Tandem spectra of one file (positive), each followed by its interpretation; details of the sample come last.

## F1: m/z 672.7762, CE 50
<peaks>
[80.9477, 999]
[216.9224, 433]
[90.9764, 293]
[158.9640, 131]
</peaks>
Reads as inorganic or metal-containing ion. RT = 8.3 min

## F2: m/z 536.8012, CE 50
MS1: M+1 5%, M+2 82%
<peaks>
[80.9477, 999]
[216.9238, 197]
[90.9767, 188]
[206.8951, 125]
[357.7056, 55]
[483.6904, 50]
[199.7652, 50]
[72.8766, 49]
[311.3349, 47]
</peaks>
Reads as inorganic or metal-containing ion. RT = 8.3 min

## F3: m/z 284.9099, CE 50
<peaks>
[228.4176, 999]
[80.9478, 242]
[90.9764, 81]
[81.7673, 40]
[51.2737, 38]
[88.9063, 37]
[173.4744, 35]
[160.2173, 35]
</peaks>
Reads as salt cluster ion (C3H3O6ClNa5+). A better scan would help confirm this. RT = 8.3 min

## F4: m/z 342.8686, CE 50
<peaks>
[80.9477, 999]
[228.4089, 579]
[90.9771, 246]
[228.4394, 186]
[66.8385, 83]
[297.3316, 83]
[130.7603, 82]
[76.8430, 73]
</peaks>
Reads as salt cluster ion (C3H3O6Cl2Na6+). A better scan would help confirm this. RT = 8.3 min

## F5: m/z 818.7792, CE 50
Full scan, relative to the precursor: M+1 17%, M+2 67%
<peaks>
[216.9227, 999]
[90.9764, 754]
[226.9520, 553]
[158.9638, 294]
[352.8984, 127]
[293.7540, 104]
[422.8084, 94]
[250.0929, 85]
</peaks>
Reads as salt cluster ion (C10H10O20Cl2Na13+). RT = 8.3 min

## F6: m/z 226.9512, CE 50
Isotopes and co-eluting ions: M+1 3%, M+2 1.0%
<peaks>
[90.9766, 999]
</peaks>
Reads as salt cluster ion (C3HO4F3Na3+). A better scan would help confirm this. RT = 8.3 min

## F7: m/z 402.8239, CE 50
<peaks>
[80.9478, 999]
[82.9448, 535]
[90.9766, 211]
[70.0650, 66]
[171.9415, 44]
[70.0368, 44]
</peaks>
Reads as inorganic or metal-containing ion. A better scan would help confirm this. RT = 8.3 min

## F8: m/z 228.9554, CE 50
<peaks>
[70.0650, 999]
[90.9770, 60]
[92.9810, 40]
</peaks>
Reads as inorganic or metal-containing ion. A better scan would help confirm this. The spectrum may be mixed. RT = 8.3 min

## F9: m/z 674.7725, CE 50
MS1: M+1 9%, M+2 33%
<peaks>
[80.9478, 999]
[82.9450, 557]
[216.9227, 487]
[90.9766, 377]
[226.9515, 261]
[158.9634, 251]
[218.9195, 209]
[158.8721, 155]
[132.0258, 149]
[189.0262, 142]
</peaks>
Reads as inorganic or metal-containing ion. RT = 8.3 min

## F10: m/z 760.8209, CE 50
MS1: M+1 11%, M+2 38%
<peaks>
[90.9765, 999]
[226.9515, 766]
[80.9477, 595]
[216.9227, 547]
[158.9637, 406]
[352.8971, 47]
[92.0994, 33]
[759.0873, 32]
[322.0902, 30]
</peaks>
Reads as salt cluster ion (C10H10O20ClNa12+). RT = 8.3 min

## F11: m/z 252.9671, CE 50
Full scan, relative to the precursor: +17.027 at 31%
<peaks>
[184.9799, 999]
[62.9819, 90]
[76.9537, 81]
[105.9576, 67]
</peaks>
Reads as inorganic or metal-containing ion. RT = 8.3 min

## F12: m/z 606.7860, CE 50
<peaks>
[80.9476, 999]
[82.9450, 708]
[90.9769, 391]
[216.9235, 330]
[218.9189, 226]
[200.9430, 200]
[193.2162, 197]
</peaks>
Reads as inorganic or metal-containing ion. RT = 8.3 min

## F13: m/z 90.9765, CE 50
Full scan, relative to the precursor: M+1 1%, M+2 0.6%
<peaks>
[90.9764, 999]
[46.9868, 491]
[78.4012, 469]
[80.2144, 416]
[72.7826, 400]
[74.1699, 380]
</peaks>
Reads as inorganic or metal-containing ion. A better scan would help confirm this. RT = 8.3 min

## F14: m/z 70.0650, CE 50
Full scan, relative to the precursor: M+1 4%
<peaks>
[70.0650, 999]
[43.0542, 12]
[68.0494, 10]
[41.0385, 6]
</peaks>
Composition C4H8N+; not identified further. RT = 8.3 min.
Peaks: m/z 41.0385 C3H5+ (CH3N lost); m/z 43.0542 C3H7+ (HCN lost); m/z 70.0650 precursor

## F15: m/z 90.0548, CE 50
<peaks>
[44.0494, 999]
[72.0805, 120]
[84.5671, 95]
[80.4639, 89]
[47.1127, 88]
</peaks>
Tentatively Alanine, CC(N)C(=O)O (C3H7NO2, [M+H]+). Likely class: Carboxylic acids and derivatives. RT = 8.3 min.
Peaks: m/z 44.0494 C2H6N+ (CH2O2 lost)
Ranked candidates for C3H7NO2 [M+H]+: Alanine, CC(N)C(=O)O: 0.51; Sarcosine, CNCC(=O)O: 0.13; other: 0.36

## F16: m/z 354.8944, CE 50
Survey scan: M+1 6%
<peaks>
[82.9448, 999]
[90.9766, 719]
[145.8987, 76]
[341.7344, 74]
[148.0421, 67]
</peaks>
Reads as inorganic or metal-containing ion. RT = 8.3 min

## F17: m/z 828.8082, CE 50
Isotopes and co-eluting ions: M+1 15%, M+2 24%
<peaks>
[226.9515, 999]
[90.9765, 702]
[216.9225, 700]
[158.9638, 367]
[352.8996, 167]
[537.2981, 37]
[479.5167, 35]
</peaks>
Reads as salt cluster ion (C11H11O22ClNa13+). RT = 8.3 min

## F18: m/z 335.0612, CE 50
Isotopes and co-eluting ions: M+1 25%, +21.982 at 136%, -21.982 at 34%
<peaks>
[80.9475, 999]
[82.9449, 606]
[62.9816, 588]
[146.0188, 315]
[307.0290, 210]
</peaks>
Reads as inorganic or metal-containing ion. RT = 8.3 min

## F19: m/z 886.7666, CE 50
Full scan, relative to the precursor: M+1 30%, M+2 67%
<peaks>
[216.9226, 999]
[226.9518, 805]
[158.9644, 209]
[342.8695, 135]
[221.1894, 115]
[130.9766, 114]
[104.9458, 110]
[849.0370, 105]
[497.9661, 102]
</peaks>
Reads as salt cluster ion (C11H11O22Cl2Na14+). RT = 8.3 min

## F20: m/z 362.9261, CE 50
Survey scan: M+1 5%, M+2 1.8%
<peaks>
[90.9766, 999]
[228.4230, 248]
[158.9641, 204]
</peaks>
Reads as salt cluster ion (C5H5O10Na6+). A better scan would help confirm this. RT = 8.3 min

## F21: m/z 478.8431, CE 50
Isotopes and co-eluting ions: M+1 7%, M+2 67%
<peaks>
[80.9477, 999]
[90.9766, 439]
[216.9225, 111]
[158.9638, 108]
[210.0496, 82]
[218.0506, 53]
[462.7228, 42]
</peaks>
Reads as inorganic or metal-containing ion. RT = 8.3 min

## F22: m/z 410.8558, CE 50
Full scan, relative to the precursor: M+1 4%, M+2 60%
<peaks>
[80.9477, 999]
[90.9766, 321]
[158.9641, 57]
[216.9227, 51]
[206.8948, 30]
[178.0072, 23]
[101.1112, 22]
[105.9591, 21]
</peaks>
Reads as inorganic or metal-containing ion. RT = 8.3 min

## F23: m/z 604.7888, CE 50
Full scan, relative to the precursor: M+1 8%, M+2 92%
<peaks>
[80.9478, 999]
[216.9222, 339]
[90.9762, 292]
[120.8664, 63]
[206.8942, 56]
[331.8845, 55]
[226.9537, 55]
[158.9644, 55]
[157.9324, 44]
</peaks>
Reads as inorganic or metal-containing ion. RT = 8.3 min

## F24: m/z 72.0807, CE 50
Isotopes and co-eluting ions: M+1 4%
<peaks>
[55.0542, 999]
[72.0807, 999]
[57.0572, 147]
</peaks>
Composition C4H10N+; not identified further. Possibly formed in the source. RT = 8.3 min.
Peaks: m/z 55.0542 C4H7+ (NH3 lost); m/z 72.0807 precursor

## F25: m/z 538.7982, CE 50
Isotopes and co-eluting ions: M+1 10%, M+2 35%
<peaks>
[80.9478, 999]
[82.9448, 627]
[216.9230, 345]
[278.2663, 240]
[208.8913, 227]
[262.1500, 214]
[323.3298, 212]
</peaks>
Reads as inorganic or metal-containing ion. RT = 8.3 min

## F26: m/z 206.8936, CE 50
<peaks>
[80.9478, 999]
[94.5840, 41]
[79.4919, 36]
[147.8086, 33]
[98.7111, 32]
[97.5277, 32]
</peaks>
Reads as salt cluster ion (CHO2Cl2Na4+). A better scan would help confirm this. RT = 8.3 min

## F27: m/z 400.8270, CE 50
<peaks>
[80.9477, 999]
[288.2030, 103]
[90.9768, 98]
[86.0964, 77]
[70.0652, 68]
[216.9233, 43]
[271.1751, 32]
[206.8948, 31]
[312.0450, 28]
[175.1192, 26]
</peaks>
Reads as inorganic or metal-containing ion. RT = 8.3 min

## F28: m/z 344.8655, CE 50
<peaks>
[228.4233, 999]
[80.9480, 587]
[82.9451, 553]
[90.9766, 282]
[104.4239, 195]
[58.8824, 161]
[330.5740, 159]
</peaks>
Reads as inorganic or metal-containing ion. RT = 8.3 min

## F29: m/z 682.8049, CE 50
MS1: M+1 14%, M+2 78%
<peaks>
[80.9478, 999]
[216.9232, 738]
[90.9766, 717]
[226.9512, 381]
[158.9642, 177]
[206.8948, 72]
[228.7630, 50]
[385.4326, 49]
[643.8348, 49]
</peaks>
Reads as inorganic or metal-containing ion. RT = 8.3 min

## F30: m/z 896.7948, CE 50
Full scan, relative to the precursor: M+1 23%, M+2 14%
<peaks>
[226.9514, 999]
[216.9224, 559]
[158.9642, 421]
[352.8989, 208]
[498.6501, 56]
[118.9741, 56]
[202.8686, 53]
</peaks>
Reads as salt cluster ion (C12H12O24ClNa14+). RT = 8.3 min

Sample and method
Organism: Escherichia coli
Instrument: Thermo Orbitrap Exploris 240
Dose: 4x MIC
Material: culture supernatant
Time: 4 h
Strain: clinical isolate
Data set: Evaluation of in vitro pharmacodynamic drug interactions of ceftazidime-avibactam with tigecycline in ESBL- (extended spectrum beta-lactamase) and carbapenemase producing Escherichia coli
